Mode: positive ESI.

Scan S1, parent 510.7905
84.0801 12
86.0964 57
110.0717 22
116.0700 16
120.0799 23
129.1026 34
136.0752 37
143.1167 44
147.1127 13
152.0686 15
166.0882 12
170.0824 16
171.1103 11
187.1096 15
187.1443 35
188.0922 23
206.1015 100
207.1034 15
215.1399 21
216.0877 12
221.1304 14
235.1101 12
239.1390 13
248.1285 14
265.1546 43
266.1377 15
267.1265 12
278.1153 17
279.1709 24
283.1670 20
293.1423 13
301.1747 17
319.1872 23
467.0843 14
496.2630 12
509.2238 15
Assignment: Fragments with one fitting formula: 116.0700 C5H10NO2+, 86.0964 C5H12N+, 84.0801 C5H10N+. Commonly read as 86.0964 (leucine or isoleucine immonium), though other structures fit. Formula: undetermined. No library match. It comes off at 201 s.

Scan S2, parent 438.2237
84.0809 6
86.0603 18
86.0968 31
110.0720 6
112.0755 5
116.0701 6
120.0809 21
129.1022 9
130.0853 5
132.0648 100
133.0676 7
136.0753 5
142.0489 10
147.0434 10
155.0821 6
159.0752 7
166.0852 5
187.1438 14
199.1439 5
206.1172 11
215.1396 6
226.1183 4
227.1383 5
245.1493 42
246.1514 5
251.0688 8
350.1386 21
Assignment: Fragments with one fitting formula: 132.0648 C5H10NO3+, 120.0809 C8H10N+, 116.0701 C5H10NO2+, 86.0968 C5H12N+, 86.0603 C4H8NO+, 84.0809 C5H10N+. Commonly read as 120.0809 (phenylalanine immonium), 86.0968 (leucine or isoleucine immonium), though other structures fit. Tentative formulas, best first: C21H32N3O7+, score 0.15. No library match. It comes off at 203 s.

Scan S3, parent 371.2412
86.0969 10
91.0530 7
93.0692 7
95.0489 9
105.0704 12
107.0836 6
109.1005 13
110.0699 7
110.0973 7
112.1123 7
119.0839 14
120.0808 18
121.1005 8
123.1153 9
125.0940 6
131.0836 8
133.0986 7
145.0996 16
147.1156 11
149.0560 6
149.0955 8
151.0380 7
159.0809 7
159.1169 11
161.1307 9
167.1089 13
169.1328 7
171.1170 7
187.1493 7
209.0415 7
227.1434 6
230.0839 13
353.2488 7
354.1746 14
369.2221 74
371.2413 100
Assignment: Fragments with one fitting formula: 171.1170 C13H15+, 159.1169 C12H15+, 120.0808 C8H10N+, 112.1123 C7H14N+, 110.0973 C7H12N+, 105.0704 C8H9+, 86.0969 C5H12N+. Commonly read as 120.0808 (phenylalanine immonium), though other structures fit. Formula: undetermined. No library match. It comes off at 238 s.

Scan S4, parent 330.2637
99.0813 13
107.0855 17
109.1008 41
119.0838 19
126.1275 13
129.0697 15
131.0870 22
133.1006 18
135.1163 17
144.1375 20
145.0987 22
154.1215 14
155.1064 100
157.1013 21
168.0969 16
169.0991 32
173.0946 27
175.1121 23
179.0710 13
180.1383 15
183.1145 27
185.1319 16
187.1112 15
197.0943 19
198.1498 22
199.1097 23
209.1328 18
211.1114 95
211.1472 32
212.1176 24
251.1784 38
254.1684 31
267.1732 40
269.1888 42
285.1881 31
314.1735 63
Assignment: Ion formula C18H36NO4+; adduct and structure open. This scan alone may not settle the call. Some main peaks are unassigned, so the spectrum may be mixed. It comes off at 263 s.

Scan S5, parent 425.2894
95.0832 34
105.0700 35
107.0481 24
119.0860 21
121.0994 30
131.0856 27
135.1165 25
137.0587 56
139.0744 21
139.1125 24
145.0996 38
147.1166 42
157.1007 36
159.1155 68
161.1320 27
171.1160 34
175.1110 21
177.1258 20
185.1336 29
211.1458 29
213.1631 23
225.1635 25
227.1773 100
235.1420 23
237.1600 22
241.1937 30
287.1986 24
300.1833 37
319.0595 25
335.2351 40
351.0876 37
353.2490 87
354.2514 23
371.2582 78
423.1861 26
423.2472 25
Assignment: Precursor loses 3 H2O to 371.2582. Main product ions: 371.2582 C24H35O3+, 353.2490 C24H33O2+, 227.1773 C17H23+, 159.1155 C12H15+, 147.1166 C11H15+, 137.0587 C8H9O2+. Ion C24H41O6+, likely [M+H]+ of C24H40O6; structure open. Likely class: Steroids and steroid derivatives. Confidence 0.82. It comes off at 277 s.
Chance of each structure for C24H40O6 [M+H]+: CC(CCC(=O)O)C1CCC2C3C(O)C(O)C4CC(O)C(O)CC4(C)C3CCC12C (8%); CC(CCC(=O)O)C1CCC2C3C(O)C(O)C4CC(O)CCC4(C)C3CC(O)C12C (4%); 2b-Hydroxycholate, CC(CCC(=O)O)C1CCC2C3C(O)CC4CC(O)C(O)CC4(C)C3CC(O)C12C (4%); something else (84%)

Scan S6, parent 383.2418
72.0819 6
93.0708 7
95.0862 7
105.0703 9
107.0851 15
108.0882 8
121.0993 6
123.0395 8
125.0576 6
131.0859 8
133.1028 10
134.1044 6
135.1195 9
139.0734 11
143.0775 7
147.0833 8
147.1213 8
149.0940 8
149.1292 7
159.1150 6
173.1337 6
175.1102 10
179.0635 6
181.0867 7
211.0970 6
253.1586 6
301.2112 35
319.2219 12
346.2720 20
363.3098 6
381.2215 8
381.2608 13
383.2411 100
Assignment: Fragments with one fitting formula: 131.0859 C10H11+, 105.0703 C8H9+, 95.0862 C7H11+, 93.0708 C7H9+, 72.0819 C4H10N+. Formula: undetermined. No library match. It comes off at 320 s.

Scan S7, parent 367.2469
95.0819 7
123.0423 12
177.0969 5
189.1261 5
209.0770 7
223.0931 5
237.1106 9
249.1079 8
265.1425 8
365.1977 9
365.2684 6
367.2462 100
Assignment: Ion C19H36NaO5+, likely [M+Na]+ of C19H36O5; structure open. Likely class: Fatty Acyls. This ion alone may not settle the call. Confidence 0.87. It comes off at 368 s.

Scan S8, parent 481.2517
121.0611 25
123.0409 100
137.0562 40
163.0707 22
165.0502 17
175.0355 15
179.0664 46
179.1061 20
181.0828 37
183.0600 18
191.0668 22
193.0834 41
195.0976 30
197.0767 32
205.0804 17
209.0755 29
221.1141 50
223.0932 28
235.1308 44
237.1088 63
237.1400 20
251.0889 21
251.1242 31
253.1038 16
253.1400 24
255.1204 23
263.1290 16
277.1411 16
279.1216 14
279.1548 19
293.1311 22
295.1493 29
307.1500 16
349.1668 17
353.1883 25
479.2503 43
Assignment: Best ion formula, uncertain: C24H30N10Na+. This ion alone may not settle the call. Confidence 0.56. It comes off at 728 s.

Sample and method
Sample origin: Mus musculus
MS platform: maXis
Preparation in this study: Fecal samples extracted with methanol; C18 reversed-phase UHPLC, Bruker maXis Impact, positive polarity LC-MS/MS.
Sample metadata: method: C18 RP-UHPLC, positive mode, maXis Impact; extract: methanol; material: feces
Title: SEED Mouse Fecal
